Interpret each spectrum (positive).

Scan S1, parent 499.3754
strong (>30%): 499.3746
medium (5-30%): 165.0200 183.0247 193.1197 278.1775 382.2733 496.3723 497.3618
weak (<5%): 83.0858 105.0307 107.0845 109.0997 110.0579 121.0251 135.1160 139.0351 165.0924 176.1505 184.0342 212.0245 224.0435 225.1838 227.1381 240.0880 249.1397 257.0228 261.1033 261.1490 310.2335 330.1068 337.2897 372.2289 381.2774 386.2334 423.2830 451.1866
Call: Best ion formula, uncertain: C30H52NaO4+. A better scan would help confirm this. Elutes at 552 s.

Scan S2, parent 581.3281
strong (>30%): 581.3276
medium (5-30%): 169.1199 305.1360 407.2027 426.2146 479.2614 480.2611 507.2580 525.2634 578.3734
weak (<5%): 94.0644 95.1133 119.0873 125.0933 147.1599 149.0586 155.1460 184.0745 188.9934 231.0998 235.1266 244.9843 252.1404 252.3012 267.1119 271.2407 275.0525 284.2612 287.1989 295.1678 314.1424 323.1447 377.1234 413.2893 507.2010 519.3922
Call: Low-mass fragments fit 147.1599 C6H19N4+, 94.0644 C6H8N+. Elutes at 552 s.

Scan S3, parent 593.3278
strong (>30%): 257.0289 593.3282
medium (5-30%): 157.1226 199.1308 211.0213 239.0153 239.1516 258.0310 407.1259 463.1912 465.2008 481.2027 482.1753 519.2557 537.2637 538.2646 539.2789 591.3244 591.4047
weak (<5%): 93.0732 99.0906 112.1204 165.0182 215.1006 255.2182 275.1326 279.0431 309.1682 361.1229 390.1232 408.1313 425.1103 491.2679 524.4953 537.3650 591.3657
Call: Precursor loses C4H8 to 537.2637. Low-mass fragments fit 157.1226 C9H17O2+, 99.0906 C5H11N2+. Elutes at 554 s.

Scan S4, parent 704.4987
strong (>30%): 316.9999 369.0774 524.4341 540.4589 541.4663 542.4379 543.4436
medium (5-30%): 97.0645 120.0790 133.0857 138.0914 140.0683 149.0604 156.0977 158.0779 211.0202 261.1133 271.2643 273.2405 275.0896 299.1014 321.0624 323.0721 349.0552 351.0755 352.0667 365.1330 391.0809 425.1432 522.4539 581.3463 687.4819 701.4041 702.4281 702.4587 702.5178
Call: Precursor loses C6H12O6 to 524.4341. Low-mass fragments fit 138.0914 C8H12NO+, 133.0857 C6H13O3+, 97.0645 C6H9O+. Possible markers: 133.0857 (polyethylene glycol unit). Elutes at 554 s.

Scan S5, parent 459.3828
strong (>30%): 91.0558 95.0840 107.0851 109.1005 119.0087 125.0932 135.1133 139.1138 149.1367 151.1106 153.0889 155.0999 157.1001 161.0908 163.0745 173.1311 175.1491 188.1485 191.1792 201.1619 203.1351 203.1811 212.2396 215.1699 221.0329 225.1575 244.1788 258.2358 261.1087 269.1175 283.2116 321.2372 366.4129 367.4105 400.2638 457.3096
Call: Best ion formula, uncertain: C30H51O3+. Elutes at 561 s.

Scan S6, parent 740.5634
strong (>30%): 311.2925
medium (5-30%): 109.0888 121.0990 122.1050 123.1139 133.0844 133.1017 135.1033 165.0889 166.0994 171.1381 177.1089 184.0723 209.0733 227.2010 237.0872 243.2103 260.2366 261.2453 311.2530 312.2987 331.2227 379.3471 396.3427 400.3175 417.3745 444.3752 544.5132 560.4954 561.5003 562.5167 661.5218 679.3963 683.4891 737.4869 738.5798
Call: Tentatively the lipid HexCer 36:3;O3 (C42H77NO9, [M+H]+). (p = 0.58). Elutes at 565 s.
Annotated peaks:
  133.1017: C10H13+
  171.1381: C10H19O2+
  184.0723: C9H12O4+•
  227.2010: C14H27O2+
  243.2103: C18H27+
  260.2366: C18H30N+
  261.2453: C18H31N+•
  311.2925: C20H39O2+
  561.5003: C40H65O+
  562.5167: C36H68NO3+
  661.5218: C37H73O9+

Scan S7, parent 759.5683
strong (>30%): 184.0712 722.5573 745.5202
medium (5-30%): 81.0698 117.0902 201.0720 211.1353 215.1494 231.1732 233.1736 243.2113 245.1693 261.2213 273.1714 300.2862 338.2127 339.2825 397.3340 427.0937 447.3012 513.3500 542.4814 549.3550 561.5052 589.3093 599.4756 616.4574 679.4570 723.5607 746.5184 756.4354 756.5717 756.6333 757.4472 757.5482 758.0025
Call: Best ion formula, uncertain: C42H81NO8P+. What was isolated is the M+1 isotope of that ion. Elutes at 566 s.

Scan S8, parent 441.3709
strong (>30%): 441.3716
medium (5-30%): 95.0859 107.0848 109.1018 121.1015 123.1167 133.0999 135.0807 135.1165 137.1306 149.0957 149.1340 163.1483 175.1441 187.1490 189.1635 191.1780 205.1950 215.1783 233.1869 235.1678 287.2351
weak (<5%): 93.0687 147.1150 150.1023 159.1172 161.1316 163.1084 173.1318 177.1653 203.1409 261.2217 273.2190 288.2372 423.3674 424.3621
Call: [M+H]+ of C30H48O2; a weak lead is 11-oxo-alpha-amyrin, CC1CCC2(C)CCC3(C)C(=CC(=O)C4C5(C)CCC(O)C(C)(C)C5CCC43C)C2C1C or something close to it. (p = 0.61). Elutes at 566 s.
Ranked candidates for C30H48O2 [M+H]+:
  11-oxo-alpha-amyrin, CC1CCC2(C)CCC3(C)C(=CC(=O)C4C5(C)CCC(O)C(C)(C)C5CCC43C)C2C1C 0.18
  11-oxo-beta-amyrin, CC1(C)CCC2(C)CCC3(C)C(=CC(=O)C4C5(C)CCC(O)C(C)(C)C5CCC43C)C2C1 0.08
  other 0.74
Annotated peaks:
  93.0687: C7H9+
  95.0859: C7H11+
  107.0848: C8H11+
  109.1018: C8H13+
  121.1015: C9H13+
  123.1167: C9H15+
  133.0999: C10H13+
  135.0807: C9H11O+
  135.1165: C10H15+
  149.0957: C10H13O+
  159.1172: C12H15+
  161.1316: C12H17+
  163.1483: C12H19+
  173.1318: C13H17+
  189.1635: C14H21+
  191.1780: C14H23+
  205.1950: C15H25+
  215.1783: C16H23+
  235.1678: C15H23O2+
  261.2217: C18H29O+
  287.2351: C20H31O+
  441.3716: precursor

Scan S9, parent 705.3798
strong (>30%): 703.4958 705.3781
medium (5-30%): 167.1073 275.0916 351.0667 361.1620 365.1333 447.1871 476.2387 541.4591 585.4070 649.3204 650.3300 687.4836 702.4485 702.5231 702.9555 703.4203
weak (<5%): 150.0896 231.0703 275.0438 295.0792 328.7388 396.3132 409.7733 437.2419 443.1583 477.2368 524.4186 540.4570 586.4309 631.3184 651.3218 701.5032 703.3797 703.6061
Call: Best ion formula, uncertain: C36H58NaO12+. Elutes at 566 s.

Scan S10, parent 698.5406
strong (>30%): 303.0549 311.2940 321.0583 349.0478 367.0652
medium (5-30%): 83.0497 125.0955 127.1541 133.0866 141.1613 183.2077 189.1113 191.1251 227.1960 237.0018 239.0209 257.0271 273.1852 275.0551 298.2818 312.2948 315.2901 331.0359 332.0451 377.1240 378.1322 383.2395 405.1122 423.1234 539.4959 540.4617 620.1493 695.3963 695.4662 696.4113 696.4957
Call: Best ion formula, uncertain: C36H76NO11+. Elutes at 569 s.

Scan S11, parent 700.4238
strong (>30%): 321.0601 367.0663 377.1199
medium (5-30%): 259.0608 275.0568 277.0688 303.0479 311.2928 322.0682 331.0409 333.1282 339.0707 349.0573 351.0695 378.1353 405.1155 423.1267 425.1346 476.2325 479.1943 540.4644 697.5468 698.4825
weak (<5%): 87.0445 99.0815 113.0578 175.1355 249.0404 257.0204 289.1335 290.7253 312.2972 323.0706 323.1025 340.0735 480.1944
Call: Best ion formula, uncertain: C36H62NO12+. A better scan would help confirm this. (p = 0.73). Elutes at 569 s.
Annotated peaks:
  87.0445: C4H7O2+
  277.0688: C14H13O6+
  303.0479: C15H11O7+
  311.2928: C20H39O2+
  321.0601: C15H13O8+
  322.0682: C15H14O8+•
  333.1282: C25H17O+
  339.0707: C15H15O9+
  351.0695: C16H15O9+
  367.0663: C16H15O10+

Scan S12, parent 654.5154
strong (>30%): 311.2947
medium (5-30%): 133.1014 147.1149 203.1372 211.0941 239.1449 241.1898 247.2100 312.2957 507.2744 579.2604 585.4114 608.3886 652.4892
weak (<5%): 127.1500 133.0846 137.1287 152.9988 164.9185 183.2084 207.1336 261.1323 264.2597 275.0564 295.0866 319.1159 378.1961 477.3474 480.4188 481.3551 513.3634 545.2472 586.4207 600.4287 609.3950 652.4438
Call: Best ion formula, uncertain: C34H72NO10+. A better scan would help confirm this. (p = 0.72). Elutes at 570 s.
Ranked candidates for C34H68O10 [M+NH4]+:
  CCCCCCCCCCCCCCCCCC(=O)OCCOCCOCCOCCOCCOCCOCCOCCO 0.24
  CC(C)CCCCCCCCCCCCCCC(=O)OCCOCCOCCOCCOCCOCCOCCOCCO 0.03
  other 0.73
Annotated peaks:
  133.1014: C10H13+
  311.2947: C20H39O2+
  513.3634: C25H53O10+

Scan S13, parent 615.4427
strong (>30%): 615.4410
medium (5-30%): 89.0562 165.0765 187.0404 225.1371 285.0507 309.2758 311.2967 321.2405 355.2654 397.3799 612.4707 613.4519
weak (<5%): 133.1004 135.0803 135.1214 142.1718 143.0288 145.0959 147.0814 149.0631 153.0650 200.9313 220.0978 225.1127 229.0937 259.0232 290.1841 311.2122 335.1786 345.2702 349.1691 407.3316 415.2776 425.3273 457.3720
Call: Low-mass fragments fit 135.0803 C9H11O+, 133.1004 C10H13+. Elutes at 571 s.

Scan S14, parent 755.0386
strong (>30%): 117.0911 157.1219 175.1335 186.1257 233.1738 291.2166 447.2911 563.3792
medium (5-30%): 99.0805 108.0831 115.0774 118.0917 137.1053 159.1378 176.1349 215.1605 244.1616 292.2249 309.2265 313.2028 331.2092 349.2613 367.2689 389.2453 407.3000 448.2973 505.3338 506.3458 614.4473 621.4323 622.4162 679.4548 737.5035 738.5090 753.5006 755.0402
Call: Low-mass fragments fit 159.1378 C9H19O2+, 157.1219 C9H17O2+, 117.0911 C6H13O2+, 99.0805 C6H11O+. Elutes at 572 s.

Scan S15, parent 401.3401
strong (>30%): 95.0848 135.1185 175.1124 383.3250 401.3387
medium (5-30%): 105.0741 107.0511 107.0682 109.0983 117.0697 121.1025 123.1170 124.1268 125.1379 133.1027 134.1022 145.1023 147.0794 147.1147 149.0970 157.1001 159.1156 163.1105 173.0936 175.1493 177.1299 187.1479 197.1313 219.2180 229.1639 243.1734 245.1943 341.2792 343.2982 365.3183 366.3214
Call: Composition C27H45O2+; not identified further. Elutes at 572 s.

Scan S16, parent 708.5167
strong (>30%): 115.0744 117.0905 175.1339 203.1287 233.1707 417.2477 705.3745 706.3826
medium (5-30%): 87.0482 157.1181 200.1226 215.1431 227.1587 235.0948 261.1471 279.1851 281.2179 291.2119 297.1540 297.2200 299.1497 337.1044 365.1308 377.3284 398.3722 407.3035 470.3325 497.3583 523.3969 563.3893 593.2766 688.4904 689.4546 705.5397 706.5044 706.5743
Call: Best ion formula, uncertain: C37H75NO9P+. A better scan would help confirm this. Elutes at 573 s.

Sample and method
Sample origin: Homo sapiens
Mass spectrometer: maXis
Study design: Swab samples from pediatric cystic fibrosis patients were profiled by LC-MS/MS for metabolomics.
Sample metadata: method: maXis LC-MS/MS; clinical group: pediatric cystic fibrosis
Project: Pediatric CF samples
Accession: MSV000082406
